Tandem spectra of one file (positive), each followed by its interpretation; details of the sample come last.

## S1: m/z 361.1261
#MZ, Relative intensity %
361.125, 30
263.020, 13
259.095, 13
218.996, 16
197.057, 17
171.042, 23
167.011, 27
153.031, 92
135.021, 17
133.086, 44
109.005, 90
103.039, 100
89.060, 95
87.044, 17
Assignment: Fragments with one fitting formula: 103.039 C4H7O3+, 89.060 C4H9O2+, 87.044 C4H7O2+. Possible markers: 89.060 (polyethylene glycol unit). Ranked ion formulas (unconfirmed): C17H22NaO7+ (90% of fragment height); C14H26KO8+ (90% of fragment height); C13H26ClO9+ (90% of fragment height). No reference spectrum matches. tR 0.5 min.

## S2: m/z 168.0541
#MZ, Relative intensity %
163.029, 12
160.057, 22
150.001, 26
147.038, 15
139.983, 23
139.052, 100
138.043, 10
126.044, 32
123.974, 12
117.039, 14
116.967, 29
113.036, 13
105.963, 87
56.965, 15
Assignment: Precursor loses C2H2O to 126.044. No formula scored well. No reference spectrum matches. tR 1.6 min.

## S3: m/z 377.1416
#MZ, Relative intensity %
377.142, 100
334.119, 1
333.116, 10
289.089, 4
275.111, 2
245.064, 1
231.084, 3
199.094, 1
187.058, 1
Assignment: Ion formula probably C14H26NaO10+. tR 2.1 min.
Peak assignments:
  187.058 = C6H12NaO5+
  199.094 = C8H16NaO4+
  231.084 = C8H16NaO6+
  245.064 = C8H14NaO7+
  275.111 = C10H20NaO7+
  289.089 = C10H18NaO8+
  333.116 = C12H22NaO9+
  377.142 = precursor

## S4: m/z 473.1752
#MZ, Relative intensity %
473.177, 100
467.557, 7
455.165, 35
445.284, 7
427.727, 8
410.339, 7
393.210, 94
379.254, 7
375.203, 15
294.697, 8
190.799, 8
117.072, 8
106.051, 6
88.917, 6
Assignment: Ion C16H35NaO12P+, likely [M+Na]+ of C16H35O12P; structure open. This ion alone may not settle the call. tR 2.0 min.
Peak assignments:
  393.210 = C16H34NaO9+
  455.165 = C16H33NaO11P+
  473.177 = precursor

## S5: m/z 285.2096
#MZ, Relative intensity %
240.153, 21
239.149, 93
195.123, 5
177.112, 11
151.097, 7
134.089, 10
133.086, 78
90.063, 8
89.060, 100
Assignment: Ion C12H30NO6+, likely [M+NH4]+ of C12H26O6; structure open. Class: Organooxygen compounds. What was isolated is the M+1 isotope of that ion. tR 0.8 min.

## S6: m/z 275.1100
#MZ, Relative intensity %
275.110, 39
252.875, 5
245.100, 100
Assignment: Precursor loses CH2O to 245.100. Ranked ion formulas (unconfirmed): C16H19O2S+ (43% of fragment height). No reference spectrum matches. tR 2.0 min.

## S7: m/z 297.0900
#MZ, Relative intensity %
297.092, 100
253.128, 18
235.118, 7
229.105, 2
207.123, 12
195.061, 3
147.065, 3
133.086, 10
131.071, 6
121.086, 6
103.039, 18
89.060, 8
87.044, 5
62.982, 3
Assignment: Fragments with one fitting formula: 103.039 C4H7O3+, 89.060 C4H9O2+, 87.044 C4H7O2+. Possible markers: 89.060 (polyethylene glycol unit). No formula scored well. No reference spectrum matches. tR 1.0 min.

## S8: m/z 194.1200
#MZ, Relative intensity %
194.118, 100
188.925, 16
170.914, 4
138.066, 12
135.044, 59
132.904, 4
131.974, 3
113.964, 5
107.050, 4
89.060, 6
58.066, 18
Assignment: Fragments with one fitting formula: 89.060 C4H9O2+, 58.066 C3H8N+. No formula scored well. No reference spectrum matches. tR 1.9 min.

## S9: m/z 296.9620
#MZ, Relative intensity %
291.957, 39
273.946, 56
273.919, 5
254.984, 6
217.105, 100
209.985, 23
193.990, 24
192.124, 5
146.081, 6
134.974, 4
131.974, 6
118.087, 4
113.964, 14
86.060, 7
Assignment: Fragments with one fitting formula: 86.060 C4H8NO+. No formula scored well. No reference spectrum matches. tR 0.4 min.

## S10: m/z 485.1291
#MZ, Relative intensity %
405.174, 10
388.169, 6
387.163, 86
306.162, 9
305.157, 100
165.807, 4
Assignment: Precursor loses SO3 to 405.174. Ranked ion formulas (unconfirmed): C22H29O8S2+ (93% of fragment height). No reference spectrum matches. tR 1.8 min.

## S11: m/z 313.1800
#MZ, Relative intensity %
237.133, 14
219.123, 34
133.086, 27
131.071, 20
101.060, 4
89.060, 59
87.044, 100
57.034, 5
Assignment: Ion formula probably C20H25O3+. This spectrum alone may not be enough to confirm it. tR 1.3 min.
Peak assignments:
  57.034 = C3H5O+
  87.044 = C4H7O2+
  101.060 = C5H9O2+
  131.071 = C6H11O3+

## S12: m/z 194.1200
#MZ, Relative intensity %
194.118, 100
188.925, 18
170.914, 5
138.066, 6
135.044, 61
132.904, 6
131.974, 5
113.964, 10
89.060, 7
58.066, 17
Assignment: Fragments with one fitting formula: 89.060 C4H9O2+, 58.066 C3H8N+. No formula scored well. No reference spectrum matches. tR 1.2 min.

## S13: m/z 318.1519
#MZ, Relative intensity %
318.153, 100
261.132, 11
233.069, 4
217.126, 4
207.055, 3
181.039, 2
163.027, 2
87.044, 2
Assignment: Ion formula C12H25NNaO7+; adduct and structure open. This ion alone may not settle the call. tR 1.3 min.

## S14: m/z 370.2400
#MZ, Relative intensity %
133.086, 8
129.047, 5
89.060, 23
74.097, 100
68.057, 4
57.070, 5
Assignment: Fragments with one fitting formula: 89.060 C4H9O2+, 74.097 C4H12N+. Possible markers: 89.060 (polyethylene glycol unit). Ranked ion formulas (unconfirmed): C20H36NO3S+ (82% of fragment height). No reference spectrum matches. tR 1.9 min.

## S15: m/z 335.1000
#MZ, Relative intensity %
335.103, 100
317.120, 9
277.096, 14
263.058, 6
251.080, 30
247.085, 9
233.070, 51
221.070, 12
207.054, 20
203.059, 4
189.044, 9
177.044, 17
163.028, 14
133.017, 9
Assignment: Likely metal adduct ion. tR 1.8 min.

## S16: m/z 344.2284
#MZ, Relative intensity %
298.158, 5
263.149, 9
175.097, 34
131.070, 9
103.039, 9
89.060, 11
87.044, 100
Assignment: Tentatively heptaethylene glycol, OCCOCCOCCOCCOCCOCCOCCO (C14H30O8, [M+NH4]+). tR 1.9 min.
Structure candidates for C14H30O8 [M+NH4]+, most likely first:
  heptaethylene glycol, OCCOCCOCCOCCOCCOCCOCCO, p=66%
  none of these, p=34%
Peak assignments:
  87.044 = C4H7O2+
  89.060 = C4H9O2+
  103.039 = C4H7O3+
  131.070 = C6H11O3+
  175.097 = C8H15O4+
  263.149 = C12H23O6+

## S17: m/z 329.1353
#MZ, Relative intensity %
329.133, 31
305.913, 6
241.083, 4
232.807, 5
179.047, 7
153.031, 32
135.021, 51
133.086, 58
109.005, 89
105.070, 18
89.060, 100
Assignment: Fragments with one fitting formula: 105.070 C8H9+, 89.060 C4H9O2+. Possible markers: 89.060 (polyethylene glycol unit). Ranked ion formulas (unconfirmed): C12H26O8P+ (81% of fragment height); C17H22NaO5+ (81% of fragment height). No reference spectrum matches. tR 0.7 min.

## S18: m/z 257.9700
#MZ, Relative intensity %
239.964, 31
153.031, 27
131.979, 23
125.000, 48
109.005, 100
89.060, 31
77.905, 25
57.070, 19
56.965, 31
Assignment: Fragments with one fitting formula: 57.070 C4H9+. No formula scored well. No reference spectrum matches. tR 0.4 min.

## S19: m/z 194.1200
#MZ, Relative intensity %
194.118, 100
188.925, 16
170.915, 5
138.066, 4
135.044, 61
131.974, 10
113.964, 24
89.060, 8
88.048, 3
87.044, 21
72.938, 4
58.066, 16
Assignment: Fragments with one fitting formula: 89.060 C4H9O2+, 58.066 C3H8N+. No formula scored well. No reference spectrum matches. tR 0.7 min.

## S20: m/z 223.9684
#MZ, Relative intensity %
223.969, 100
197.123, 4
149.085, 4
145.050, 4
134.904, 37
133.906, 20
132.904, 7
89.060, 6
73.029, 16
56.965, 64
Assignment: Precursor loses C3H9NO2 to 132.904. No formula scored well. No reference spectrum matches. tR 1.1 min.

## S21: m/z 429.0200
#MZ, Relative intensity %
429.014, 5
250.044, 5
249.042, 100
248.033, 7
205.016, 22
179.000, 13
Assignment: Ranked ion formulas (unconfirmed): C10H15N4O11P2+ (100% of fragment height). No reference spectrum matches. tR 0.5 min.

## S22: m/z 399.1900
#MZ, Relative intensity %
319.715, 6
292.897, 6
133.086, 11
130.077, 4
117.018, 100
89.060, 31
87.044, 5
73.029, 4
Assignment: Fragments with one fitting formula: 89.060 C4H9O2+. Possible markers: 89.060 (polyethylene glycol unit). Ranked ion formulas (unconfirmed): C22H27N2O5+ (77% of fragment height). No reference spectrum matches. tR 2.0 min.

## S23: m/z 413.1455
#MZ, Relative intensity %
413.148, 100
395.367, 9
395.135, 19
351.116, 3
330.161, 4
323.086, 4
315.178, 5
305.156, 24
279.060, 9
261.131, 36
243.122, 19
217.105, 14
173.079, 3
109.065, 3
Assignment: Precursor loses H2O to 395.135. No formula scored well. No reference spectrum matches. tR 0.7 min.

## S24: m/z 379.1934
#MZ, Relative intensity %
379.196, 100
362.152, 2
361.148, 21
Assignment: Ion formula C15H32NaO9+; adduct and structure open. This ion alone may not settle the call. tR 2.1 min.

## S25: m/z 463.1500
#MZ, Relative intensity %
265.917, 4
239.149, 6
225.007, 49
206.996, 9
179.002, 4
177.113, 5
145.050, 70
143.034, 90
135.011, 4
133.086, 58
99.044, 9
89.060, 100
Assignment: [M+H]+ of C16H30O13S; a weak lead is O=C(O)CC(C(=O)OCCOCCOCCOCCOCCOCCO)S(=O)(=O)O or something close to it. tR 1.6 min.
Structure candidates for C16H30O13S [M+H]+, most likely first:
  O=C(O)CC(C(=O)OCCOCCOCCOCCOCCOCCO)S(=O)(=O)O, p=32%
  O=C(CC(C(=O)O)S(=O)(=O)O)OCCOCCOCCOCCOCCOCCO (in silico), p=3%
  none of these, p=65%
Peak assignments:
  89.060 = C4H9O2+
  99.044 = C5H7O2+
  135.011 = C4H7O3S+
  143.034 = C6H7O4+
  145.050 = C6H9O4+
  179.002 = C5H7O5S+
  206.996 = C6H7O6S+
  225.007 = C6H9O7S+
  239.149 = C10H23O6+

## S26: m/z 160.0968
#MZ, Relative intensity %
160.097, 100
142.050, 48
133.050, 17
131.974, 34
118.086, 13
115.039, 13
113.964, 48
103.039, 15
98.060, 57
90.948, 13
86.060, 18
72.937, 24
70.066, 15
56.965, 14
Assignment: Ion C7H14NO3+, likely [M+H]+ of C7H13NO3; structure open. tR 0.4 min.

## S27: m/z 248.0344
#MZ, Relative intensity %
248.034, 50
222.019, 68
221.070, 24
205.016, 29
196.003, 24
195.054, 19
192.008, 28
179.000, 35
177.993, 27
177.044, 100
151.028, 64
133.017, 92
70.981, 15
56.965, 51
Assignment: Reads as calcium adduct ion (CaC9H10N3O3+). tR 0.5 min.

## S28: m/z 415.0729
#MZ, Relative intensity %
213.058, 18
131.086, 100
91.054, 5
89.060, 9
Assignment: Fragments with one fitting formula: 131.086 C10H11+, 91.054 C7H7+, 89.060 C4H9O2+. Ranked ion formulas (unconfirmed): C14H15N4O11+ (95% of fragment height). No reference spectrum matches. tR 2.1 min.

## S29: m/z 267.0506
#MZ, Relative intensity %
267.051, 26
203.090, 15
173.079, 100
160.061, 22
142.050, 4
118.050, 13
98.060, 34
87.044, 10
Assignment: Fragments with one fitting formula: 118.050 C4H8NO3+, 87.044 C4H7O2+. No formula scored well. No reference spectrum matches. tR 0.4 min.

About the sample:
Instrument: Q Exactive
Method: C18 RP-UHPLC Q Exactive positive
Run type: blank
Dataset: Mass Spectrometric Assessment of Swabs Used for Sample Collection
